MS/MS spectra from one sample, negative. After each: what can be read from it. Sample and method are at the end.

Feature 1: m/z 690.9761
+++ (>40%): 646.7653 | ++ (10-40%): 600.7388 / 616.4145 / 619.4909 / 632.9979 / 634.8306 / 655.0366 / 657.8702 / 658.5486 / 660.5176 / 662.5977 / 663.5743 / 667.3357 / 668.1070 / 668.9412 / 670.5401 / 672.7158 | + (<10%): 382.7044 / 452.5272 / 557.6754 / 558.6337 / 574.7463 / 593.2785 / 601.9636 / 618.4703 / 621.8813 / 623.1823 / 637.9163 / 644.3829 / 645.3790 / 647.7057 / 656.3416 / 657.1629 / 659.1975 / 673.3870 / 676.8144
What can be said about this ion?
Likely inorganic or metal-containing ion. The spectrum may be mixed. Elutes at 105.5 min. Collision energy 35.

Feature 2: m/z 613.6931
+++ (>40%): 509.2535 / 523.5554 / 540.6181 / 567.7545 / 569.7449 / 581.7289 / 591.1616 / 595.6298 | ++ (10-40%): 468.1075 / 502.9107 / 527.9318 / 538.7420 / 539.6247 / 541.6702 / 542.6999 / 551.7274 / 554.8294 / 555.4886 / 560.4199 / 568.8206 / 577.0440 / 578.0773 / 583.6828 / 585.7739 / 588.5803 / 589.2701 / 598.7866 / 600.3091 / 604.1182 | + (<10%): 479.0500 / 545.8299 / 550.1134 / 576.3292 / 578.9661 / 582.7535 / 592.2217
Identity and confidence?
Likely inorganic or metal-containing ion. The spectrum may be mixed. Elutes at 105.7 min. Collision energy 35.

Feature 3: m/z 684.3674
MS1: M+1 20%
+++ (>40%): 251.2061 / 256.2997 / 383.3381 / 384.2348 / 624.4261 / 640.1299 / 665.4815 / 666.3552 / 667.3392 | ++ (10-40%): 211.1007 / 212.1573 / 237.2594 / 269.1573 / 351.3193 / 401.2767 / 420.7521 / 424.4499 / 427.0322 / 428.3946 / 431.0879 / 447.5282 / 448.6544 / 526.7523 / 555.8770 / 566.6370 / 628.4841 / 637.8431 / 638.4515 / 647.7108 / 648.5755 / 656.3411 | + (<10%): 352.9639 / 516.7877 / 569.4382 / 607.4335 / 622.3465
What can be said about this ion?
Neutral losses: NH3 to 667.3392, H2O to 666.3552. Formula: undetermined. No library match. Elutes at 98.5 min. Collision energy 35.

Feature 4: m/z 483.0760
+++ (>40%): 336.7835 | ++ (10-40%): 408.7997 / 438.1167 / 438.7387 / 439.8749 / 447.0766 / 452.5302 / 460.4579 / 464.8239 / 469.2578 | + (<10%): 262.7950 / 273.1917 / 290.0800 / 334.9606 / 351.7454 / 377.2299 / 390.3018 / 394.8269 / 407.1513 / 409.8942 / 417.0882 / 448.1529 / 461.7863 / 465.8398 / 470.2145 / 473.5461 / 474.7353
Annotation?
Likely inorganic or metal-containing ion. The spectrum may be mixed. Elutes at 105.7 min. Collision energy 35.

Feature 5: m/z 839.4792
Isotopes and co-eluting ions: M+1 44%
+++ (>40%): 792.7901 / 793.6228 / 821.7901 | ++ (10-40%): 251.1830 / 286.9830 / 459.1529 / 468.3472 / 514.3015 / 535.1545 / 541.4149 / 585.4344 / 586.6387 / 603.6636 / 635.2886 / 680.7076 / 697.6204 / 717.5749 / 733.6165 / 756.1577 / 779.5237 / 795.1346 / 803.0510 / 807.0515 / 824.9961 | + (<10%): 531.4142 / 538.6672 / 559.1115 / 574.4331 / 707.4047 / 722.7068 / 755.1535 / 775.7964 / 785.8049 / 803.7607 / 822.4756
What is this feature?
Tentative composition C44H71O15-. Much of the strong signal is not assigned to this ion. Elutes at 97.0 min. Collision energy 35.

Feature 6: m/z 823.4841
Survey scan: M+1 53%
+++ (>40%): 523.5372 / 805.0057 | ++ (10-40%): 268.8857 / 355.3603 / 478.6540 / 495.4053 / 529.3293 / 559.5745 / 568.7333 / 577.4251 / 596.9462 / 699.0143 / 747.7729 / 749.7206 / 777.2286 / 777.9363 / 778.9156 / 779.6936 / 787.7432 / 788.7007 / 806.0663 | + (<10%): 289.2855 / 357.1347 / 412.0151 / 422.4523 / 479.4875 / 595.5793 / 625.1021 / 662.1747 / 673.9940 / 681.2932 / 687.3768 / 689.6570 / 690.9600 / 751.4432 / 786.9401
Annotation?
Tentative composition C44H71O14-. Much of the strong signal is not assigned to this ion. Elutes at 96.1 min. Collision energy 35.

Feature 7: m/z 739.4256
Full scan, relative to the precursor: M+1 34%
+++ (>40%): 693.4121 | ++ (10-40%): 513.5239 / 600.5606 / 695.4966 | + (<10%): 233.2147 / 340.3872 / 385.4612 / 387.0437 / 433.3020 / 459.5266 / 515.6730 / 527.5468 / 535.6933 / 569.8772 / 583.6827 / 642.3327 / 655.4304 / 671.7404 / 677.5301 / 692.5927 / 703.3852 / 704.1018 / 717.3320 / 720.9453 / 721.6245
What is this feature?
Tentative composition C39H63O13-. Elutes at 98.1 min. Collision energy 35.

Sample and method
Listed for the study as a whole: Petroselinum crispum, blank sample
MS platform: LTQ-FT (Thermo Fisher Scientific)
Sample: organism: Petroselinum crispum; treatment: cultivation shelf grown, 15N labeled; cultivar: Paramount; tissue: shoot
Title: LC-MS analysis of parsley
